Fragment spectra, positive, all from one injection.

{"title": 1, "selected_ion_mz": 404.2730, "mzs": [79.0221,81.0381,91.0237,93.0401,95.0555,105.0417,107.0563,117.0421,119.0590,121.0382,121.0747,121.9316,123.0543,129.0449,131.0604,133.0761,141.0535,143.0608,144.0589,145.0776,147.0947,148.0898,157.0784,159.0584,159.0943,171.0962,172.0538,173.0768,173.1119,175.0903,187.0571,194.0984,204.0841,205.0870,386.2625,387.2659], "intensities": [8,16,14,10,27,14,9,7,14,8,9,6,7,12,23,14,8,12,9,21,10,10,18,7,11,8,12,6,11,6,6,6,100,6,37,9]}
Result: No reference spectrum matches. No formula scored well. Mass differences fit H2O to 386.2625. By mass alone: 143.0608 C9H7N2+, 133.0761 C8H9N2+, 131.0604 C8H7N2+, 129.0449 C8H5N2+. Elutes at 21 s.

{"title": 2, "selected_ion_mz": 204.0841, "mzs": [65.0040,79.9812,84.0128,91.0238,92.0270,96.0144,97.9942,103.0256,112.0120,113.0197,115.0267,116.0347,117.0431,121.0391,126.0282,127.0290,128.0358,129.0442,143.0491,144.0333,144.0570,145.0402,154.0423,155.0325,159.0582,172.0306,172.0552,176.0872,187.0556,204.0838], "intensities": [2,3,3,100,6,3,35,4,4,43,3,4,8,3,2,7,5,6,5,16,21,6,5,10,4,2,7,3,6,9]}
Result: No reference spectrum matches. No formula scored well. Mass differences fit C3H9NO2 to 113.0197. Elutes at 22 s.

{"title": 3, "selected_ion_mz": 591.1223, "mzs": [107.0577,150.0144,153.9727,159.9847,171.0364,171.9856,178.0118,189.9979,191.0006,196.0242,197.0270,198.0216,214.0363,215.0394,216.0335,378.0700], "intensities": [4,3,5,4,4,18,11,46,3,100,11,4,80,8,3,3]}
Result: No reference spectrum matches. No formula scored well. Elutes at 24 s.

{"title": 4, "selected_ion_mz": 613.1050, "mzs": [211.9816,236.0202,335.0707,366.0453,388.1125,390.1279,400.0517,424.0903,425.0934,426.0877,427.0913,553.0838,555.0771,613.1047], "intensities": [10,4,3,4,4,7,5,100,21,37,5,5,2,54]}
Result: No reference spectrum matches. No formula scored well. Elutes at 28 s.

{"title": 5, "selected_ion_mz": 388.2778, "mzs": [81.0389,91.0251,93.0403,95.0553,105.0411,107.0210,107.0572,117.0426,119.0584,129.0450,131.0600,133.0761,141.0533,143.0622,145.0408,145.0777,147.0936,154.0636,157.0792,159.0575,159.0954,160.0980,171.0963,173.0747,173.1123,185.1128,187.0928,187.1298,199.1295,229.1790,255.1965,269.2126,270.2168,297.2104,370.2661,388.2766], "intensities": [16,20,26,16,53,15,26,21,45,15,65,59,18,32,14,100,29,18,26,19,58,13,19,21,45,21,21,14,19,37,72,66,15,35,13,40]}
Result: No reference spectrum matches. No formula scored well. Mass differences fit H2O to 370.2661. By mass alone: 133.0761 C8H9N2+, 131.0600 C8H7N2+, 129.0450 C8H5N2+. Elutes at 29 s.

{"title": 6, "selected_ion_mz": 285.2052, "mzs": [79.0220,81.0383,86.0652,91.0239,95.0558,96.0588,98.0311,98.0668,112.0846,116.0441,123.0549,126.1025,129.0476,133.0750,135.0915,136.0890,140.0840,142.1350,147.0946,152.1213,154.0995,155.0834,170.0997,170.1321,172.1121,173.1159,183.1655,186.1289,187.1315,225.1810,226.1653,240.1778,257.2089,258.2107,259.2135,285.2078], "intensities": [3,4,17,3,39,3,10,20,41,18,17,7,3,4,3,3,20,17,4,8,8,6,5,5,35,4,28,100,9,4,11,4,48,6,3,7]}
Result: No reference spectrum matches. No formula scored well. Mass differences fit CO to 257.2089. By mass alone: 126.1025 C6H12N3+. Elutes at 31 s.

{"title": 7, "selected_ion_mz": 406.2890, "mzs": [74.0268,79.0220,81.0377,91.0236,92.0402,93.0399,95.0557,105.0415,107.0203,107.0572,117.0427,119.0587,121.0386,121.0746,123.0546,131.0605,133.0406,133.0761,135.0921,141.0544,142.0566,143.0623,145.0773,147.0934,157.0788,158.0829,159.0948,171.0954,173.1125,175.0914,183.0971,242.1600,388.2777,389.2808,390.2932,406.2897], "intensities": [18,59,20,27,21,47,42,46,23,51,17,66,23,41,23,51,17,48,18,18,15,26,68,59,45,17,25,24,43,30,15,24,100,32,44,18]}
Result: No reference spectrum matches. No formula scored well. Mass differences fit H2O to 388.2777. By mass alone: 141.0544 C7H9O3+, 135.0921 C8H11N2+, 133.0761 C8H9N2+, 131.0605 C8H7N2+. Elutes at 34 s.

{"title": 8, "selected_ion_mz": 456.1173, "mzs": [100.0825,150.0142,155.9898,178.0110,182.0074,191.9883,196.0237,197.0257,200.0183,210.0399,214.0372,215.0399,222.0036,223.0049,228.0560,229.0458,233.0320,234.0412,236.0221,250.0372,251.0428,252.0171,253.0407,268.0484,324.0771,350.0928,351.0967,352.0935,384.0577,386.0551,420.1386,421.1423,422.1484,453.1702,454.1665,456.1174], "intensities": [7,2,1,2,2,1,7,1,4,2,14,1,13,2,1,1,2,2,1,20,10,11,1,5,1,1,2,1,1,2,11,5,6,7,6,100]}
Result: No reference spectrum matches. Candidate ion formulas, none certain: C19H23ClN3O8+ (score 0.24, explains 69%). Elutes at 49 s.

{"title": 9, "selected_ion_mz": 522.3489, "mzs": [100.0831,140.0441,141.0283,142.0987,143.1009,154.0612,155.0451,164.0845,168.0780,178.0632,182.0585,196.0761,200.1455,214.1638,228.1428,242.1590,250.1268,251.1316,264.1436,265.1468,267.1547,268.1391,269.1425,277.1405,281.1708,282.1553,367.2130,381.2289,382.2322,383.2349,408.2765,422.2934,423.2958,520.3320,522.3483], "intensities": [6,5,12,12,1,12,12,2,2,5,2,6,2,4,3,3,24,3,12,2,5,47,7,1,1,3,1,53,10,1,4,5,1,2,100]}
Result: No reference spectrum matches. No formula scored well. By mass alone: 155.0451 C6H7N2O3+, 154.0612 C6H8N3O2+. Elutes at 53 s.

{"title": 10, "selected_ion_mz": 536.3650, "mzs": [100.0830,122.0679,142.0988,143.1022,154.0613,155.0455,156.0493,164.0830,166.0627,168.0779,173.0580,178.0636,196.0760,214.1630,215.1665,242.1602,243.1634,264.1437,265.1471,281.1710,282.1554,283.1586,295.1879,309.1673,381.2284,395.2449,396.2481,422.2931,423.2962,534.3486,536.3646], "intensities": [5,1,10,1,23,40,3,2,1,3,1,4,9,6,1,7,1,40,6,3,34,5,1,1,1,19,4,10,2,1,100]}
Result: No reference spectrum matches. No formula scored well. By mass alone: 155.0455 C6H7N2O3+, 154.0613 C6H8N3O2+. Elutes at 72 s.

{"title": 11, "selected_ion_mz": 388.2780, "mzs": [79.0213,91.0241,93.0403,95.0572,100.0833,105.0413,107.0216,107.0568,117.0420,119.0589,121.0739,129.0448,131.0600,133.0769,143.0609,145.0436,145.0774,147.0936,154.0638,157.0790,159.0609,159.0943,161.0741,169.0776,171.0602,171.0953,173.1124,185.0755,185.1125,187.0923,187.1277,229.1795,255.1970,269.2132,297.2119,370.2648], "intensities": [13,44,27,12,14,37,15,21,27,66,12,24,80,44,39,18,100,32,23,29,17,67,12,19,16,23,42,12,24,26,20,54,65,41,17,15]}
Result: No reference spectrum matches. No formula scored well. By mass alone: 143.0609 C9H7N2+, 131.0600 C8H7N2+, 129.0448 C8H5N2+. Elutes at 88 s.

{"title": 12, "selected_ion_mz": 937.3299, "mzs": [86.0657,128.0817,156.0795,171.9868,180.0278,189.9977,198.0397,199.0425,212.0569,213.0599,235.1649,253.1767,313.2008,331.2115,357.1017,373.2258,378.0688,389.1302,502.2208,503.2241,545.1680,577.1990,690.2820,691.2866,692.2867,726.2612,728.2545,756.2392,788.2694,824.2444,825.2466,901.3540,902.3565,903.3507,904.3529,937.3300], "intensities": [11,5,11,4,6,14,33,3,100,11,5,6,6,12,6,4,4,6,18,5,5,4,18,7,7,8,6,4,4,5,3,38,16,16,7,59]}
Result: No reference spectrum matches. No formula scored well. Mass differences fit HCl to 901.3540. By mass alone: 128.0817 C5H10N3O+. Elutes at 112 s.

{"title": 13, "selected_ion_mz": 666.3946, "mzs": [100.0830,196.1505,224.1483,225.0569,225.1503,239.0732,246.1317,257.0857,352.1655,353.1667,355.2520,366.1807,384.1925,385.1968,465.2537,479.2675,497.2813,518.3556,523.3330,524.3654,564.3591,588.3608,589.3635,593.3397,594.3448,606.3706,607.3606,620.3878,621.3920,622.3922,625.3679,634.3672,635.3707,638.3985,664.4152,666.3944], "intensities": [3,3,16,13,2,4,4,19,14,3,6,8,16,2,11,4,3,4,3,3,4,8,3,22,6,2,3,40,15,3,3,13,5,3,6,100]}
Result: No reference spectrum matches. No formula scored well. Mass differences fit CH4O to 634.3672, CH2O2 to 620.3878. Elutes at 126 s.

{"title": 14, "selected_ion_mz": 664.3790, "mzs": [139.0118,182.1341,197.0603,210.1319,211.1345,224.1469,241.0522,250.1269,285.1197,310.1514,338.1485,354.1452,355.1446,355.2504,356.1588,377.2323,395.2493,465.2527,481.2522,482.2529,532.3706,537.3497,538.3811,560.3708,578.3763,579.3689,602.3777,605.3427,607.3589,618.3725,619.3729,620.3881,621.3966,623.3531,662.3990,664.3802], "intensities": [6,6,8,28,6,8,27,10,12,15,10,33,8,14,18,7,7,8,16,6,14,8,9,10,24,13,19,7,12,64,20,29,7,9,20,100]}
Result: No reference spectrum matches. No formula scored well. Mass differences fit CO2 to 620.3881, CH2O2 to 618.3725, C3H2O3 to 578.3763. Elutes at 147 s.

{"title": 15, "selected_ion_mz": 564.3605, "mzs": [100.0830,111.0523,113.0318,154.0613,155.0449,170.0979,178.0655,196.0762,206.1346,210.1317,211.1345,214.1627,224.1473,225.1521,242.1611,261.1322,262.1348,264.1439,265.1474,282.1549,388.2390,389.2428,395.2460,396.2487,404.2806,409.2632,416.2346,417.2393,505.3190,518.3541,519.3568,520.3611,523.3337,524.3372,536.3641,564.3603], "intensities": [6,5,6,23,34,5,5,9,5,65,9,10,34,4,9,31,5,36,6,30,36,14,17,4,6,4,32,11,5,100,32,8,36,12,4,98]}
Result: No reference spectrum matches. No formula scored well. Mass differences fit CH2O2 to 518.3541. By mass alone: 155.0449 C6H7N2O3+, 154.0613 C6H8N3O2+. Elutes at 158 s.

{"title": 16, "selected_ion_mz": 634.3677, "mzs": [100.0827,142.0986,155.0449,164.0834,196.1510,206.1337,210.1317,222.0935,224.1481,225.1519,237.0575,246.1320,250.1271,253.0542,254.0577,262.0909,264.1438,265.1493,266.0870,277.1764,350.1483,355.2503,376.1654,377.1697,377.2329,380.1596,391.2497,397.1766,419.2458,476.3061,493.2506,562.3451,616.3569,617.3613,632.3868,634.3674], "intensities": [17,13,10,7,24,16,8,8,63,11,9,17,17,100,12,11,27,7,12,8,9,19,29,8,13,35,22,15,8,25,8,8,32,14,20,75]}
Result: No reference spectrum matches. No formula scored well. Mass differences fit H2O to 616.3569. By mass alone: 155.0449 C6H7N2O3+. Elutes at 160 s.

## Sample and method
Organism or sample type: Moorena bouillonii
Mass spectrometer: impact HD
Sample: material: cyanobacterial biomass; latitude and longitude as deposited: 16.85 N, 112.35 E; setting: Paracel Islands; extract: dichloromethane-methanol (2:1); shrimp association: shrimp
Study: Moorena bouillonii extracts
Accession: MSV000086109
